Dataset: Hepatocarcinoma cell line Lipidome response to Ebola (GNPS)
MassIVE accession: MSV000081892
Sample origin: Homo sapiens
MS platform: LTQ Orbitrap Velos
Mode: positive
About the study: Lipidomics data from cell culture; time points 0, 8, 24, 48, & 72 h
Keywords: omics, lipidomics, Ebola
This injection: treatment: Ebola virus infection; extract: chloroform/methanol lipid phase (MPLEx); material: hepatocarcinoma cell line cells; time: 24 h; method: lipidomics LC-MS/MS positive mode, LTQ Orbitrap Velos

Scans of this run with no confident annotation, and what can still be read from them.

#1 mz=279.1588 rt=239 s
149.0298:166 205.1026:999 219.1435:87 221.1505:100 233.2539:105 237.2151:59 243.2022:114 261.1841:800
Ion formula C16H23O4+; adduct and structure open. A better scan would help confirm this. Some main peaks are unassigned, so the spectrum may be mixed.

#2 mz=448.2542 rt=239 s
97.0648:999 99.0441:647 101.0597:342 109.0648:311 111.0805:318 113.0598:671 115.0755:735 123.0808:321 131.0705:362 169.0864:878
Ion formula probably C21H38NO9+. (p = 0.59).
Peaks: 97.0648 = C6H9O+; 99.0441 = C5H7O2+; 101.0597 = C5H9O2+; 109.0648 = C7H9O+; 111.0805 = C7H11O+; 113.0598 = C6H9O2+; 115.0755 = C6H11O2+; 123.0808 = C8H11O+; 131.0705 = C6H11O3+; 169.0864 = C9H13O3+

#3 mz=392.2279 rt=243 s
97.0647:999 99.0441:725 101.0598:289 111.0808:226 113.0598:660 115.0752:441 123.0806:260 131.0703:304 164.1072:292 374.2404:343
Ion formula probably C18H34NO8+. (p = 0.64).
Peaks: 97.0647 = C6H9O+; 99.0441 = C5H7O2+; 101.0598 = C5H9O2+; 111.0808 = C7H11O+; 113.0598 = C6H9O2+; 115.0752 = C6H11O2+; 123.0806 = C8H11O+; 131.0703 = C6H11O3+; 164.1072 = C10H14NO+

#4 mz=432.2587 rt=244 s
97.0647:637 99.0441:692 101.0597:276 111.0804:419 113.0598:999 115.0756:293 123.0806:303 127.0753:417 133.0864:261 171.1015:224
Candidate ion formulas, none certain: C21H38NO8+ (score 0.84, explains 100%). Assuming C21H38NO8+: assigned ions: 171.1015 C9H15O3+, 133.0864 C6H13O3+, 127.0753 C7H11O2+, 123.0806 C8H11O+, 115.0756 C6H11O2+, 113.0598 C6H9O2+, 111.0804 C7H11O+, 101.0597 C5H9O2+, 99.0441 C5H7O2+, 97.0647 C6H9O+. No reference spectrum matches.

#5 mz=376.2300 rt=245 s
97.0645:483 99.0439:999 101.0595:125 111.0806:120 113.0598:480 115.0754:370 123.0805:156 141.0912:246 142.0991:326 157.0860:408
Candidate ion formulas, none certain: C16H35NNaO7+ (score 0.79, explains 97%). The first would be C16H35NO7 as [M+Na]+. Assuming C16H35NNaO7+: assigned ions: 157.0860 C8H13O3+, 141.0912 C8H13O2+, 123.0805 C8H11O+, 115.0754 C6H11O2+, 113.0598 C6H9O2+, 111.0806 C7H11O+, 101.0595 C5H9O2+, 99.0439 C5H7O2+, 97.0645 C6H9O+. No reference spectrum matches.

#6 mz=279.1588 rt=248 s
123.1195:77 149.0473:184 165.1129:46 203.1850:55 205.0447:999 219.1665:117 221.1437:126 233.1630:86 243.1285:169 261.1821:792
Ion formula C16H23O4+; adduct and structure open. A better scan would help confirm this. Some main peaks are unassigned, so the spectrum may be mixed.

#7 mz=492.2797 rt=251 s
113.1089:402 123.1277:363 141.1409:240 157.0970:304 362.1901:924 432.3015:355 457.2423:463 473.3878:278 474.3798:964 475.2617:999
Ion formula C23H42NO10+; adduct and structure open. A better scan would help confirm this. Some main peaks are unassigned, so the spectrum may be mixed.

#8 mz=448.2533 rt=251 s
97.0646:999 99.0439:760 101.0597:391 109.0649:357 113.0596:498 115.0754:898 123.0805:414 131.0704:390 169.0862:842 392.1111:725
Candidate ion formulas, none certain: C21H38NO9+ (score 0.69, explains 86%). The first would be C21H34O9 as [M+NH4]+. Assuming C21H38NO9+: fragment formulas: 169.0862 C9H13O3+, 131.0704 C6H11O3+, 123.0805 C8H11O+, 115.0754 C6H11O2+, 113.0596 C6H9O2+, 109.0649 C7H9O+, 101.0597 C5H9O2+, 99.0439 C5H7O2+, 97.0646 C6H9O+. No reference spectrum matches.

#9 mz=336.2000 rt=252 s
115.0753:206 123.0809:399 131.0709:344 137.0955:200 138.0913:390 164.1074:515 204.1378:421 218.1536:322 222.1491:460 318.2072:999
Fragments with one fitting formula: 164.1074 C10H14NO+, 138.0913 C8H12NO+, 131.0709 C6H11O3+, 123.0809 C8H11O+, 115.0753 C6H11O2+. No confident formula. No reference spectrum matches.

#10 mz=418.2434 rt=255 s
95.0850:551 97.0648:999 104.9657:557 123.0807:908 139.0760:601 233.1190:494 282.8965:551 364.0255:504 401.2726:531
Ion formula probably C20H36NO8+. (p = 0.50).
Chance of each structure for C20H32O8 [M+NH4]+: 0.16 Pieristoxin G, CC1(O)CC23C(O)C1CCC2(O)C(C)(O)C1C2OC2C(C)(C)C1(O)C(O)C3O; 0.84 something else
Peaks: 95.0850 = C7H11+; 97.0648 = C6H9O+; 123.0807 = C8H11O+; 139.0760 = C8H11O2+

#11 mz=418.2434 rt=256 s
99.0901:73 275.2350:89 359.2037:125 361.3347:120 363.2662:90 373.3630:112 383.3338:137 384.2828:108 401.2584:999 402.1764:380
Ion formula probably C20H36NO8+. A better scan would help confirm this. Some main peaks are unassigned, so the spectrum may be mixed.

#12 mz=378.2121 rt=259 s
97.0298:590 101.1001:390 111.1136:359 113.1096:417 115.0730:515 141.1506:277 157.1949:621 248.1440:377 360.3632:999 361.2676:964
Fragments with one fitting formula: 157.1949 C11H25+. No confident formula. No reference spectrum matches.

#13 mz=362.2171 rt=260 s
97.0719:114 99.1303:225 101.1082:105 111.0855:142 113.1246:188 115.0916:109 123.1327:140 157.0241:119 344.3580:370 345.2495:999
Ion formula C17H32NO7+; adduct and structure open. A better scan would help confirm this. Some main peaks are unassigned, so the spectrum may be mixed.

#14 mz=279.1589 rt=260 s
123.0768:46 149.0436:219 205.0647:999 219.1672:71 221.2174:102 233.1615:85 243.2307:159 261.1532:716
Ion formula probably C16H23O4+. Some main peaks are unassigned, so the spectrum may be mixed.

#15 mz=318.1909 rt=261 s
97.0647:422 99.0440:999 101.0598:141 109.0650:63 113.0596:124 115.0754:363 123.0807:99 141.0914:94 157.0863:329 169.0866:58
C15H28NO6+; most likely C15H24O6 as [M+NH4]+. No structure assigned. (p = 0.88).
Chance of each structure for C15H24O6 [M+NH4]+: 0.11 CC=COC1C(C2COC(C)(C)O2)OC2OC(C)(C)OC21; 0.89 something else
Peaks: 97.0647 = C6H9O+; 99.0440 = C5H7O2+; 101.0598 = C5H9O2+; 109.0650 = C7H9O+; 113.0596 = C6H9O2+; 115.0754 = C6H11O2+; 123.0807 = C8H11O+; 141.0914 = C8H13O2+; 157.0863 = C8H13O3+; 169.0866 = C9H13O3+

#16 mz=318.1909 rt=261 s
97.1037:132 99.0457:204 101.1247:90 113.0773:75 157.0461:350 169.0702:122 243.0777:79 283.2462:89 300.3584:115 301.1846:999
Ion formula C15H28NO6+; adduct and structure open. A better scan would help confirm this. Some main peaks are unassigned, so the spectrum may be mixed.

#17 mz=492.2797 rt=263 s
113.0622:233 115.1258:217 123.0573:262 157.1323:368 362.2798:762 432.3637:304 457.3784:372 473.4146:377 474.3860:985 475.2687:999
Ion formula C23H42NO10+; adduct and structure open. A better scan would help confirm this. Some main peaks are unassigned, so the spectrum may be mixed.

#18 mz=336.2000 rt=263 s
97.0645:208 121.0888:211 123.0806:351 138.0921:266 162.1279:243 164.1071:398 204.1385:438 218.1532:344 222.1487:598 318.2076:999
Fragments with one fitting formula: 164.1071 C10H14NO+, 162.1279 C11H16N+, 138.0921 C8H12NO+, 123.0806 C8H11O+. No confident formula. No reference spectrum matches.

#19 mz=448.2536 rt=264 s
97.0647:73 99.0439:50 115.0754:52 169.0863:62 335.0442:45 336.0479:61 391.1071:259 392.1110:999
Fragments with one fitting formula: 169.0863 C9H13O3+, 115.0754 C6H11O2+, 97.0647 C6H9O+. No confident formula. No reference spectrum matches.

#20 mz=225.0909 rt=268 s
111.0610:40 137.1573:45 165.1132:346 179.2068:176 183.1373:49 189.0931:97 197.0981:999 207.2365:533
Ion formula C15H13O2+; adduct and structure open. A better scan would help confirm this. Some main peaks are unassigned, so the spectrum may be mixed.

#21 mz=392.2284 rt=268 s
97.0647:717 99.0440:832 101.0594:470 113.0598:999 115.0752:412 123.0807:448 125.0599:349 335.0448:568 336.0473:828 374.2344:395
Fragments with one fitting formula: 125.0599 C7H9O2+, 123.0807 C8H11O+, 115.0752 C6H11O2+, 113.0598 C6H9O2+, 99.0440 C5H7O2+, 97.0647 C6H9O+. No confident formula. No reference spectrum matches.

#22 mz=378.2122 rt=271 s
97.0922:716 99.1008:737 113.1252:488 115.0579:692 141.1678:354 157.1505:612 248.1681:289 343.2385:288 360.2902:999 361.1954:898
No confident formula. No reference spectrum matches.

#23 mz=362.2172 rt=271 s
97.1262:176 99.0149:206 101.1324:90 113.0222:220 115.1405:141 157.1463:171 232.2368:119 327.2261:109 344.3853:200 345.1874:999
Ion formula C17H32NO7+; adduct and structure open. A better scan would help confirm this.

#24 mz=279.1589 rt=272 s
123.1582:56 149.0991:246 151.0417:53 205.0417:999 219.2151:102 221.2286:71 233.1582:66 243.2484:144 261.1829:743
Ion formula C16H23O4+; adduct and structure open. A better scan would help confirm this. Some main peaks are unassigned, so the spectrum may be mixed.

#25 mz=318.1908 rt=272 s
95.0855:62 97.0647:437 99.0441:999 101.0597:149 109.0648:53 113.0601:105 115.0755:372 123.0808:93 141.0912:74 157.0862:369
C15H28NO6+; most likely C15H24O6 as [M+NH4]+. No structure assigned. (p = 0.87).
Chance of each structure for C15H24O6 [M+NH4]+: 0.11 CC=COC1C(C2COC(C)(C)O2)OC2OC(C)(C)OC21; 0.89 something else
Peaks: 95.0855 = C7H11+; 97.0647 = C6H9O+; 99.0441 = C5H7O2+; 101.0597 = C5H9O2+; 109.0648 = C7H9O+; 113.0601 = C6H9O2+; 115.0755 = C6H11O2+; 123.0808 = C8H11O+; 141.0912 = C8H13O2+; 157.0862 = C8H13O3+

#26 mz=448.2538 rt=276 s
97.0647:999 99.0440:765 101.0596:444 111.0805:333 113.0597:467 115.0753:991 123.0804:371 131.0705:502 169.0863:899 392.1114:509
Ion formula probably C21H38NO9+. (p = 0.59).
Peaks: 97.0647 = C6H9O+; 99.0440 = C5H7O2+; 101.0596 = C5H9O2+; 111.0805 = C7H11O+; 113.0597 = C6H9O2+; 115.0753 = C6H11O2+; 123.0804 = C8H11O+; 131.0705 = C6H11O3+; 169.0863 = C9H13O3+

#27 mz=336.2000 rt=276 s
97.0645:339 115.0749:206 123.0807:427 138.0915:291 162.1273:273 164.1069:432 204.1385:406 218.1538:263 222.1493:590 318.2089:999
Fragments with one fitting formula: 164.1069 C10H14NO+, 162.1273 C11H16N+, 138.0915 C8H12NO+, 123.0807 C8H11O+. No confident formula. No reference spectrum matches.

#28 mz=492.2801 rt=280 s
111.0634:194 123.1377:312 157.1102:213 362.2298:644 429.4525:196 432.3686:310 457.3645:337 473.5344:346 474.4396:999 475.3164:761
Ion formula C23H42NO10+; adduct and structure open. A better scan would help confirm this. Some main peaks are unassigned, so the spectrum may be mixed.

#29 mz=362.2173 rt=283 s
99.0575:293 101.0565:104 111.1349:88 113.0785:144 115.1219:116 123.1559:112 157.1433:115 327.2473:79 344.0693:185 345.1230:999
Ion formula C17H32NO7+; adduct and structure open. A better scan would help confirm this. Some main peaks are unassigned, so the spectrum may be mixed.

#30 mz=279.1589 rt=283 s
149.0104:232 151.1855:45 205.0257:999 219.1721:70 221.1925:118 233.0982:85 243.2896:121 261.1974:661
Ion formula C16H23O4+; adduct and structure open. A better scan would help confirm this. Some main peaks are unassigned, so the spectrum may be mixed.

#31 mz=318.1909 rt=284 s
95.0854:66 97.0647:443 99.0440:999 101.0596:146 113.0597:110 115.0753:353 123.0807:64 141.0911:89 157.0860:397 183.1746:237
C15H28NO6+; most likely C15H24O6 as [M+NH4]+. No structure assigned. (p = 0.87).
Chance of each structure for C15H24O6 [M+NH4]+: 0.11 CC=COC1C(C2COC(C)(C)O2)OC2OC(C)(C)OC21; 0.89 something else
Peaks: 95.0854 = C7H11+; 97.0647 = C6H9O+; 99.0440 = C5H7O2+; 101.0596 = C5H9O2+; 113.0597 = C6H9O2+; 115.0753 = C6H11O2+; 123.0807 = C8H11O+; 141.0911 = C8H13O2+; 157.0860 = C8H13O3+; 183.1746 = C12H23O+

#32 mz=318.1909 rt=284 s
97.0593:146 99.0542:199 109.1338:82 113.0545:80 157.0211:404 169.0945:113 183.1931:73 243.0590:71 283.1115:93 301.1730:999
Ion formula C15H28NO6+; adduct and structure open. A better scan would help confirm this. Some main peaks are unassigned, so the spectrum may be mixed.

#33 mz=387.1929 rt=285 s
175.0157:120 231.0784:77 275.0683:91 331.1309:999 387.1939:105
Mass differences fit C4H8 to 331.1309. Candidate ion formulas, none certain: C19H32O6P+ (score 0.52, explains 100%). Assuming C19H32O6P+: fragment formulas: 331.1309 C15H24O6P+, 275.0683 C11H16O6P+, 231.0784 C10H16O4P+, 175.0157 C6H8O4P+. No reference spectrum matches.

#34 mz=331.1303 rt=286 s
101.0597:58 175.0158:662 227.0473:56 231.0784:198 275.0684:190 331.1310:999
Ion formula probably C15H24O6P+. (p = 0.50).
Chance of each structure for C15H23O6P [M+H]+: 0.15 CCCCOP(=O)(OCC1(CO)COC1)Oc1ccccc1 (in silico); 0.85 something else
Peaks: 101.0597 = C5H9O2+; 175.0158 = C6H8O4P+; 227.0473 = C10H12O4P+; 231.0784 = C10H16O4P+; 275.0684 = C11H16O6P+ (C4H8 lost); 331.1310 = C15H24O6P+ (precursor)
